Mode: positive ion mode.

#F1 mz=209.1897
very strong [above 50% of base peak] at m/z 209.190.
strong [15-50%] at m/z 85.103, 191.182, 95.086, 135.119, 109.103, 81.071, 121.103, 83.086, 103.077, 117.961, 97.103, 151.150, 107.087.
The ion is C14H25O+. tR 6.8 min.

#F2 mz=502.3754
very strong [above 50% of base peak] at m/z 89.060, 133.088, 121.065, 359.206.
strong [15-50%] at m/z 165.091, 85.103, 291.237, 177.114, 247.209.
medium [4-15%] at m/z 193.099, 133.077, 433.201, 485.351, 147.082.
Tentative composition C27H52NO7+. This ion alone may not settle the call. (p = 0.75). tR 6.9 min.
Assigned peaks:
- 121.065: C8H9O+
- 165.091: C10H13O2+
- 359.206: C18H31O7+ (loss of C9H21N)
- 485.351: C27H49O7+ (loss of NH3)

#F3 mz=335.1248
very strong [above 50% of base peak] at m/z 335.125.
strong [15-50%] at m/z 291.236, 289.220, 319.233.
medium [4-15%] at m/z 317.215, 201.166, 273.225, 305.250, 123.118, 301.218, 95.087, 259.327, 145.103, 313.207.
By mass alone: 123.118 C9H15+, 95.087 C7H11+. tR 6.9 min.

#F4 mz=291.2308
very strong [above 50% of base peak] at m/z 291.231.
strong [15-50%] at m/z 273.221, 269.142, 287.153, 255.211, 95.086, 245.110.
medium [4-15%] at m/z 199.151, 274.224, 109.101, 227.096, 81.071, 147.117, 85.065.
The ion is C19H31O2+. A better scan would help confirm this. tR 6.9 min.

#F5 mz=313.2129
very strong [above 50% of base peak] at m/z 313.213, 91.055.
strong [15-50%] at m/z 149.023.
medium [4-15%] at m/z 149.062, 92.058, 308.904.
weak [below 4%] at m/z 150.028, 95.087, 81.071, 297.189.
Likely formula C19H30O2 ([M+Na]+, ion C19H30NaO2+). This ion alone may not settle the call. (p = 0.76). tR 6.9 min.
Assigned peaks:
- 91.055: C7H7+
- 313.213: C19H30NaO2+ (precursor)

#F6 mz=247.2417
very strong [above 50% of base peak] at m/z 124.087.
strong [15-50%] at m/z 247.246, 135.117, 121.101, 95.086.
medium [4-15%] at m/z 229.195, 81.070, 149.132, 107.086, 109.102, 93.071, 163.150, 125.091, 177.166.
The ion is C18H31+. tR 6.9 min.

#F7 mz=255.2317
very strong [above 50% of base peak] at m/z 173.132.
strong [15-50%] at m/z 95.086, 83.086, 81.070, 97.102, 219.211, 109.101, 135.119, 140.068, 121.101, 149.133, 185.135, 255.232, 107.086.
The ion is C16H31O2+. tR 6.9 min.

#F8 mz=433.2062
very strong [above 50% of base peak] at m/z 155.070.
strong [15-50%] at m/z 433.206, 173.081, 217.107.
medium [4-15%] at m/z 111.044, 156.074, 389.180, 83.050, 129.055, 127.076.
[M+H]+ of C20H32O10; best candidate, uncertain: 1,4,7,14,17,20-hexaoxacyclohexacosane-8,13,21,26-tetrone, O=C1CCCCC(=O)OCCOCCOC(=O)CCCCC(=O)OCCOCCO1. (p = 0.67). tR 6.9 min.
Assigned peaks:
- 83.050: C5H7O+
- 111.044: C6H7O2+
- 127.076: C7H11O2+
- 129.055: C6H9O3+
- 155.070: C8H11O3+
- 173.081: C8H13O4+
- 217.107: C10H17O5+
- 389.180: C18H29O9+ (loss of C2H4O)
- 433.206: C20H33O10+ (precursor)
Candidates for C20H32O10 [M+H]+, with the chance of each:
- 1,4,7,14,17,20-hexaoxacyclohexacosane-8,13,21,26-tetrone, O=C1CCCCC(=O)OCCOCCOC(=O)CCCCC(=O)OCCOCCO1 (67%)
- something else (33%)

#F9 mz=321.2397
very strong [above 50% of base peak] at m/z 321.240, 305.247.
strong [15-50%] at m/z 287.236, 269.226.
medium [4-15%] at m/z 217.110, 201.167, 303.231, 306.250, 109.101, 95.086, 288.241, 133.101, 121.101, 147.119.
Tentative composition C18H34NaO3+. tR 6.9 min.

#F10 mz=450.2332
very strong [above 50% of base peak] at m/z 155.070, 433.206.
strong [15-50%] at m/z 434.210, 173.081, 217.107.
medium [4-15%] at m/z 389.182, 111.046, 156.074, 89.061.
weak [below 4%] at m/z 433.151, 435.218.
Likely 1,4,7,14,17,20-hexaoxacyclohexacosane-8,13,21,26-tetrone, O=C1CCCCC(=O)OCCOCCOC(=O)CCCCC(=O)OCCOCCO1 (C20H32O10, [M+NH4]+). Likely class: Carboxylic acids and derivatives. (p = 0.74). tR 6.9 min.
Assigned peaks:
- 155.070: C8H11O3+
- 173.081: C8H13O4+
- 217.107: C10H17O5+
- 389.182: C18H29O9+ (loss of C2H7NO)
- 433.206: C20H33O10+ (loss of NH3)
Candidates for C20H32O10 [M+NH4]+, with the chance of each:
- 1,4,7,14,17,20-hexaoxacyclohexacosane-8,13,21,26-tetrone, O=C1CCCCC(=O)OCCOCCOC(=O)CCCCC(=O)OCCOCCO1 (74%)
- something else (26%)

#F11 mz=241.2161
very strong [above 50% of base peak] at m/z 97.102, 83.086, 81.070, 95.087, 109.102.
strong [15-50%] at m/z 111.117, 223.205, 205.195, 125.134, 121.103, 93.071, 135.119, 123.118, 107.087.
Precursor loses H2O to 223.205, 2 H2O to 205.195. By mass alone: 111.117 C8H15+, 109.102 C8H13+, 97.102 C7H13+, 83.086 C6H11+, 81.070 C6H9+. tR 7.0 min.

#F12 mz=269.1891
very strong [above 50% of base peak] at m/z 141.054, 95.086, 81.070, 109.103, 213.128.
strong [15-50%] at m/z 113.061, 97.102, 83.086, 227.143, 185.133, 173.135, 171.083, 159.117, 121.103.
Precursor loses C3H6 to 227.143, C4H8 to 213.128. By mass alone: 159.117 C12H15+, 97.102 C7H13+, 95.086 C7H11+, 83.086 C6H11+, 81.070 C6H9+. tR 7.0 min.

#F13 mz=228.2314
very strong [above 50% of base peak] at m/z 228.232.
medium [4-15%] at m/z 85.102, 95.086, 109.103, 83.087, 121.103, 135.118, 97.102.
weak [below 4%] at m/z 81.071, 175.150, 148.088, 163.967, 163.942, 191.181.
Tentative composition C14H30NO+. tR 7.0 min.

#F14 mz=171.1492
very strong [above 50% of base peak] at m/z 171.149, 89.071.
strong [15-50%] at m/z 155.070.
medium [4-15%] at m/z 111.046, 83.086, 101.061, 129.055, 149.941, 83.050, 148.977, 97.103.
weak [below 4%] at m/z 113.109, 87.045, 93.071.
Likely formula C9H18N2O ([M+H]+, ion C9H19N2O+). (p = 0.74). tR 7.0 min.
Assigned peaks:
- 83.050: C5H7O+ (loss of C4H12N2)
- 83.086: C6H11+ (loss of C3H8N2O)
- 89.071: C3H9N2O+ (loss of C6H10)
- 171.149: C9H19N2O+ (precursor)

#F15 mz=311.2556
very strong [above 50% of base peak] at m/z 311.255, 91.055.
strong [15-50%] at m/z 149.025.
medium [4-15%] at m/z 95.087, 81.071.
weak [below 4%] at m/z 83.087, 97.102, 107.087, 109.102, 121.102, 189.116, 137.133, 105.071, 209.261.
Tentative composition C17H36NaO3+. tR 7.0 min.

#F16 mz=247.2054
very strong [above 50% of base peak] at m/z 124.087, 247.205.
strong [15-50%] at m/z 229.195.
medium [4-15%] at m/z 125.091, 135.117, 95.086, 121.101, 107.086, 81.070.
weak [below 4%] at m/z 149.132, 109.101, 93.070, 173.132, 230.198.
The ion is C17H27O+. A better scan would help confirm this. tR 7.0 min.

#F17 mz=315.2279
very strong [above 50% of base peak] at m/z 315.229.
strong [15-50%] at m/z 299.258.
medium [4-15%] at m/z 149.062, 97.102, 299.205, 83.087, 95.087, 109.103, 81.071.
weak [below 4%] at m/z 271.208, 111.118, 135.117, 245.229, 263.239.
Tentative composition C19H32NaO2+. This ion alone may not settle the call. tR 7.0 min.

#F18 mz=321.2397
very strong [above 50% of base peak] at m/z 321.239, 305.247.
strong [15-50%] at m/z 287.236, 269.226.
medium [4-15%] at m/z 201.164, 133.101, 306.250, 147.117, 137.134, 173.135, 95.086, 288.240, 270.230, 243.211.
Tentative composition C18H34NaO3+. tR 7.0 min.

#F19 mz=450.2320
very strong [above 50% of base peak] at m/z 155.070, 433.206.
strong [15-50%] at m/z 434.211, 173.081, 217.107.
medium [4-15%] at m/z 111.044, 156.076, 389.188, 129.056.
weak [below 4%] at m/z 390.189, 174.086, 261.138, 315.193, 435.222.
Likely 1,4,7,14,17,20-hexaoxacyclohexacosane-8,13,21,26-tetrone, O=C1CCCCC(=O)OCCOCCOC(=O)CCCCC(=O)OCCOCCO1 (C20H32O10, [M+NH4]+). (p = 0.73). tR 7.0 min.
Assigned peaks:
- 111.044: C6H7O2+
- 155.070: C8H11O3+
- 173.081: C8H13O4+
- 217.107: C10H17O5+
- 433.206: C20H33O10+ (loss of NH3)
Candidates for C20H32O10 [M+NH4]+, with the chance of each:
- 1,4,7,14,17,20-hexaoxacyclohexacosane-8,13,21,26-tetrone, O=C1CCCCC(=O)OCCOCCOC(=O)CCCCC(=O)OCCOCCO1 (73%)
- something else (27%)

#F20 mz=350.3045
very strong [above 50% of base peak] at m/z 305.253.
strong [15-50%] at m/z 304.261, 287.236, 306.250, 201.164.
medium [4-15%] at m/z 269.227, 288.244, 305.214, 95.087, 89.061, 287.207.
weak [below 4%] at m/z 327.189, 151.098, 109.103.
Tentative composition C22H40NO2+. A better scan would help confirm this. tR 7.0 min.

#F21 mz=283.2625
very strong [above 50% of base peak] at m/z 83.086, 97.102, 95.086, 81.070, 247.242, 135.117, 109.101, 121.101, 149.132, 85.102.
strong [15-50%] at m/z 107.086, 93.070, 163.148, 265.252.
Likely formula C18H34O2 ([M+H]+, ion C18H35O2+). (p = 0.87). tR 7.1 min.
Assigned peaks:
- 81.070: C6H9+
- 83.086: C6H11+
- 85.102: C6H13+ (loss of C12H22O2)
- 93.070: C7H9+ (loss of C11H26O2)
- 95.086: C7H11+ (loss of C11H24O2)
- 97.102: C7H13+ (loss of C11H22O2)
- 107.086: C8H11+ (loss of C10H24O2)
- 109.101: C8H13+ (loss of C10H22O2)
- 121.101: C9H13+ (loss of C9H22O2)
- 135.117: C10H15+ (loss of C8H20O2)
- 149.132: C11H17+ (loss of C7H18O2)
- 247.242: C18H31+ (loss of 2 H2O)
- 265.252: C18H33O+ (loss of H2O)

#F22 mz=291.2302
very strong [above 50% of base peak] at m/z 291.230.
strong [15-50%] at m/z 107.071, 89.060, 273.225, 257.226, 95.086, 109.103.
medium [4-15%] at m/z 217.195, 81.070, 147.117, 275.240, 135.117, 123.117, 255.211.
Precursor loses 2 H2O to 255.211. By mass alone: 147.117 C11H15+, 135.117 C10H15+, 123.117 C9H15+, 107.071 C4H11O3+, 95.086 C7H11+, 89.060 C4H9O2+, 81.070 C6H9+. Often a marker: 89.060 (polyethylene glycol unit); isomers are possible. tR 7.1 min.

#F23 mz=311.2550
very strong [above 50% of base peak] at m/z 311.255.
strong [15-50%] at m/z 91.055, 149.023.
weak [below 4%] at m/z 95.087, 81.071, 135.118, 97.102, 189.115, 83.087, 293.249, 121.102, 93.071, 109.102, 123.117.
Tentative composition C17H36NaO3+. tR 7.1 min.

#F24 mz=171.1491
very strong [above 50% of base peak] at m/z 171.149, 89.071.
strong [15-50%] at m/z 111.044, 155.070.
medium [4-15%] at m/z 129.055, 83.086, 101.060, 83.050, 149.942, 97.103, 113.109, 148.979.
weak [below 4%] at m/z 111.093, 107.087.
Likely formula C9H18N2O ([M+H]+, ion C9H19N2O+). (p = 0.74). tR 7.1 min.
Assigned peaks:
- 83.050: C5H7O+ (loss of C4H12N2)
- 83.086: C6H11+ (loss of C3H8N2O)
- 89.071: C3H9N2O+ (loss of C6H10)
- 111.093: C6H11N2+ (loss of C3H8O)
- 171.149: C9H19N2O+ (precursor)

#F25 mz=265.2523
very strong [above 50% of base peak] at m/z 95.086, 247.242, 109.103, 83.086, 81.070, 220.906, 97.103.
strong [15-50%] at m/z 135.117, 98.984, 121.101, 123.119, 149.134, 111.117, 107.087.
Precursor loses H2O to 247.242. By mass alone: 135.117 C10H15+, 121.101 C9H13+, 111.117 C8H15+, 95.086 C7H11+, 83.086 C6H11+, 81.070 C6H9+. tR 7.1 min.

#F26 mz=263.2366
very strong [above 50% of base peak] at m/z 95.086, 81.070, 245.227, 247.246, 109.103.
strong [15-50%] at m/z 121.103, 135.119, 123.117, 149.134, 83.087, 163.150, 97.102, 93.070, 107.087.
Precursor loses H2O to 245.227. Ranked ion formulas (unconfirmed): C18H31O+ 0.73. Under C18H31O+: fragment formulas: 245.227 C18H29+, 123.117 C9H15+, 107.087 C8H11+, 97.102 C7H13+, 95.086 C7H11+, 93.070 C7H9+, 81.070 C6H9+. tR 7.1 min.

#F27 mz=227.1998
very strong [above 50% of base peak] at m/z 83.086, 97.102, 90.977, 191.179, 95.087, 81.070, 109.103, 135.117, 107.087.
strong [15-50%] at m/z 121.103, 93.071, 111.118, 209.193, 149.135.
Likely formula C14H26O2 ([M+H]+, ion C14H27O2+). A better scan would help confirm this. (p = 0.88). tR 7.1 min.
Assigned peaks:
- 81.070: C6H9+ (loss of C8H18O2)
- 83.086: C6H11+ (loss of C8H16O2)
- 93.071: C7H9+ (loss of C7H18O2)
- 95.087: C7H11+ (loss of C7H16O2)
- 97.102: C7H13+ (loss of C7H14O2)
- 121.103: C9H13+ (loss of C5H14O2)
- 191.179: C14H23+ (loss of 2 H2O)

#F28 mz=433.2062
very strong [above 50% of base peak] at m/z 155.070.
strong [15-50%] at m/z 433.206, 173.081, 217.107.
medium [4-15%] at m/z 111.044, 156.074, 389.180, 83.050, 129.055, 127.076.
[M+H]+ of C20H32O10; best candidate, uncertain: 1,4,7,14,17,20-hexaoxacyclohexacosane-8,13,21,26-tetrone, O=C1CCCCC(=O)OCCOCCOC(=O)CCCCC(=O)OCCOCCO1. Likely class: Carboxylic acids and derivatives. (p = 0.67). tR 7.1 min.
Assigned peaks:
- 83.050: C5H7O+
- 111.044: C6H7O2+
- 127.076: C7H11O2+
- 129.055: C6H9O3+
- 155.070: C8H11O3+
- 173.081: C8H13O4+
- 217.107: C10H17O5+
- 389.180: C18H29O9+ (loss of C2H4O)
- 433.206: C20H33O10+ (precursor)
Candidates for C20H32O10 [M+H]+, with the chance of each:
- 1,4,7,14,17,20-hexaoxacyclohexacosane-8,13,21,26-tetrone, O=C1CCCCC(=O)OCCOCCOC(=O)CCCCC(=O)OCCOCCO1 (67%)
- something else (33%)

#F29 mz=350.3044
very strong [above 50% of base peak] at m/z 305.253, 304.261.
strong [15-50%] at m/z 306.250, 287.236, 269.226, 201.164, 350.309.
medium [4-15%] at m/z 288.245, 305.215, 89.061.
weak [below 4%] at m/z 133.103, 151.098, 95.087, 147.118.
Tentative composition C22H40NO2+. A better scan would help confirm this. tR 7.1 min.

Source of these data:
Organism: Homo sapiens
Mass spectrometer: Q Exactive
Study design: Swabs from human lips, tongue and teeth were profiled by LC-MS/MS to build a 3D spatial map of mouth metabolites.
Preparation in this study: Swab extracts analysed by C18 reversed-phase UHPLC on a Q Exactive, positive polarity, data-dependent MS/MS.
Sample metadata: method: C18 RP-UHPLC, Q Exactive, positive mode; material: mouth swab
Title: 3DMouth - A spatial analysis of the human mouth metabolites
Tags: Human, Swab, Mouth, Teeth
